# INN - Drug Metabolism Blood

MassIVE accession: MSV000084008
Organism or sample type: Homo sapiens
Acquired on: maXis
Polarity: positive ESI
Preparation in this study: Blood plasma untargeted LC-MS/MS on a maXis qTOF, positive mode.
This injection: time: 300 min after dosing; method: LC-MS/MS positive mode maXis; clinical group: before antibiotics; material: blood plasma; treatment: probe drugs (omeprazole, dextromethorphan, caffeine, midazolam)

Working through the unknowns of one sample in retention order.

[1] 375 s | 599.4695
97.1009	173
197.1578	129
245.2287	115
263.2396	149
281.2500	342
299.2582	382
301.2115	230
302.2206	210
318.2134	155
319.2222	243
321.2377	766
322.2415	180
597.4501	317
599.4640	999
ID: Fragments with one fitting formula: 97.1009 C7H13+. No formula scored well. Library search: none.

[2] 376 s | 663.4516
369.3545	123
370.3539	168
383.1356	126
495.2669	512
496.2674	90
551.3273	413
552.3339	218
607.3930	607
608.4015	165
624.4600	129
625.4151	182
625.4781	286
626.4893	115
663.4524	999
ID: Ion formula C42H64O4P+; adduct and structure open. This scan alone may not settle the call.

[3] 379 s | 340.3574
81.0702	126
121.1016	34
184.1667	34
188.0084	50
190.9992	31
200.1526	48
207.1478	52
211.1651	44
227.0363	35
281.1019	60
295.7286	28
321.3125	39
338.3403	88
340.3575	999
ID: Ion formula probably C22H46NO+.

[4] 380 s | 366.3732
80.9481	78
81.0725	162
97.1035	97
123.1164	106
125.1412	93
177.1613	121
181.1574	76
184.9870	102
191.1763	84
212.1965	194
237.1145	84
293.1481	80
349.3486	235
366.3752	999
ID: Fragments with one fitting formula: 123.1164 C9H15+. No formula scored well. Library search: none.

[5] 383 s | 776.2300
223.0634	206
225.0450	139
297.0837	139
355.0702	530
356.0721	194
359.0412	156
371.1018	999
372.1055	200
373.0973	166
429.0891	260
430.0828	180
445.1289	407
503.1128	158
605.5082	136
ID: Reads as siloxane background ion. This scan alone may not settle the call.

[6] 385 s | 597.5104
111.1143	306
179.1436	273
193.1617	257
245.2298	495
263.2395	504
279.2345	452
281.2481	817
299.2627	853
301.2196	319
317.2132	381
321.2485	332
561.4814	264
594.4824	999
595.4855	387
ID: Ion formula probably C36H69O6+. This scan alone may not settle the call.

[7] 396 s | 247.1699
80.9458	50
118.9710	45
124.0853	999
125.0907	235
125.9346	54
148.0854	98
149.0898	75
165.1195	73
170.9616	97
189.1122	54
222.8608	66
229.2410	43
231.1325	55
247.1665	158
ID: Ion formula probably C16H23O2+. This scan alone may not settle the call. Much of the strong signal is not assigned to this ion.

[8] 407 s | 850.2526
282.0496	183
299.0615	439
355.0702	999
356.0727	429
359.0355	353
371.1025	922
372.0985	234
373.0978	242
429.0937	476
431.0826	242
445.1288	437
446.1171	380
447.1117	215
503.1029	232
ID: Reads as siloxane background ion. This scan alone may not settle the call.

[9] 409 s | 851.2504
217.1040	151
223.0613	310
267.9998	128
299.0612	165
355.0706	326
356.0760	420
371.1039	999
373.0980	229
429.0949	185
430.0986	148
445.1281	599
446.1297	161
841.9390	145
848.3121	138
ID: Reads as siloxane background ion. This scan alone may not settle the call.

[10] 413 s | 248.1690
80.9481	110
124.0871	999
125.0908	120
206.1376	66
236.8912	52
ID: Ion formula probably C12H19N6+. What was isolated is the M+1 isotope of that ion.

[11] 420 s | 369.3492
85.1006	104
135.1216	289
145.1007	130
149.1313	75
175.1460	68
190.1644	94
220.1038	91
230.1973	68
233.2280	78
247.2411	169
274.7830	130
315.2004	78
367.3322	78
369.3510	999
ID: Fragments with one fitting formula: 145.1007 C11H13+, 85.1006 C6H13+. No formula scored well. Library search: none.

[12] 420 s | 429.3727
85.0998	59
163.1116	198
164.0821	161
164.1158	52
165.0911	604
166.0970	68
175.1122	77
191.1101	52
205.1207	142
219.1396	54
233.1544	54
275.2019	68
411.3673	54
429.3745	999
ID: Fragments with one fitting formula: 165.0911 C10H13O2+, 163.1116 C11H15O+. Candidate ion formulas, none certain: C29H49O2+ (score 0.12, explains 22%). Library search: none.

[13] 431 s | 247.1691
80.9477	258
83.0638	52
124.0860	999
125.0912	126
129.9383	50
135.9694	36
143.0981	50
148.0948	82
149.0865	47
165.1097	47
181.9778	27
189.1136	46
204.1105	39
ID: Ion formula probably C16H23O2+. This scan alone may not settle the call. Much of the strong signal is not assigned to this ion.

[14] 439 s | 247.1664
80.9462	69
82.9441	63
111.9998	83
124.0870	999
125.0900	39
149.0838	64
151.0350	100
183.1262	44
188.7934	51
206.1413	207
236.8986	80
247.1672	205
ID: Ion formula probably C12H19N6+. This scan alone may not settle the call.
Peaks: 247.1672: C12H19N6+ precursor; 124.0870: C6H10N3+

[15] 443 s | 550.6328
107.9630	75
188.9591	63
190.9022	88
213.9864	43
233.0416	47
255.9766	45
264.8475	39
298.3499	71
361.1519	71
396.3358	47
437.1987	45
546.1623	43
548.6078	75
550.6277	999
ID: Reads as inorganic or metal-containing ion.

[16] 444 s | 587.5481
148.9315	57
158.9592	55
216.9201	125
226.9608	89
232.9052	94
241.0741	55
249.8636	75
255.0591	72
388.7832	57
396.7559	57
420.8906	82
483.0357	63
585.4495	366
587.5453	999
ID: Reads as inorganic or metal-containing ion.

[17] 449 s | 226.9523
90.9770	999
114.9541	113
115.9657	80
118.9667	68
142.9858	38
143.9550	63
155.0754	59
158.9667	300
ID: Reads as inorganic or metal-containing ion.

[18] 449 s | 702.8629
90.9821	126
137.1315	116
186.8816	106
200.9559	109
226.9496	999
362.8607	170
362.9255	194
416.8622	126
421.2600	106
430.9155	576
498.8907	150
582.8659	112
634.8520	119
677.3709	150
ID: Reads as salt cluster ion (C10H6O16F6Na9+). This scan alone may not settle the call.

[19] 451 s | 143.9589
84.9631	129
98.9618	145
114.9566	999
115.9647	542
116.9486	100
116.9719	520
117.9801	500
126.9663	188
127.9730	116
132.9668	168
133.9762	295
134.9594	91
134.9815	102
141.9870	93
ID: Reads as inorganic or metal-containing ion.

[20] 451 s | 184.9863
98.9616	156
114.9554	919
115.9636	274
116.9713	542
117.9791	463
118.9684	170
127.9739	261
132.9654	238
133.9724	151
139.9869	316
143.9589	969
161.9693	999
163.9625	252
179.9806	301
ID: Reads as inorganic or metal-containing ion.

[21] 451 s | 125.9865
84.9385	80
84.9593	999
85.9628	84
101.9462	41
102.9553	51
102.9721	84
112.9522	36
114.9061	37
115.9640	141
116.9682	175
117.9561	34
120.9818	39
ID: Reads as inorganic or metal-containing ion.

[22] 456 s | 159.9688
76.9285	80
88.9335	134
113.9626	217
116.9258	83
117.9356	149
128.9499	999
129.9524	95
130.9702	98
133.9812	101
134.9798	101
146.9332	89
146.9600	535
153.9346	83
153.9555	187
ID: Reads as inorganic or metal-containing ion.

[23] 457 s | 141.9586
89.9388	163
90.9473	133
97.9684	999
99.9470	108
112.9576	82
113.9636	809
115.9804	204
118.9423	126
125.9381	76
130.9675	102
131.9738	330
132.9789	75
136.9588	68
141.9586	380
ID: Reads as inorganic or metal-containing ion.

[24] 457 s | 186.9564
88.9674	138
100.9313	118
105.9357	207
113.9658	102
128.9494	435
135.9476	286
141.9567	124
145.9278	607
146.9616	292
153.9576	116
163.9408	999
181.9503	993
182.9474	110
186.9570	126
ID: Reads as inorganic or metal-containing ion.

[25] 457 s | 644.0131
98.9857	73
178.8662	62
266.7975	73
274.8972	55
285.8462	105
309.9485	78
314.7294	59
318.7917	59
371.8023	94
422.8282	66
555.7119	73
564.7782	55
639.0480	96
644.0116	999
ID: Reads as inorganic or metal-containing ion.

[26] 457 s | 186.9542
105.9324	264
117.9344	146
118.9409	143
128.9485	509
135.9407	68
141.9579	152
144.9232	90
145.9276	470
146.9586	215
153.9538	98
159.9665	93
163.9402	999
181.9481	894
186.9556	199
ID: Reads as inorganic or metal-containing ion.
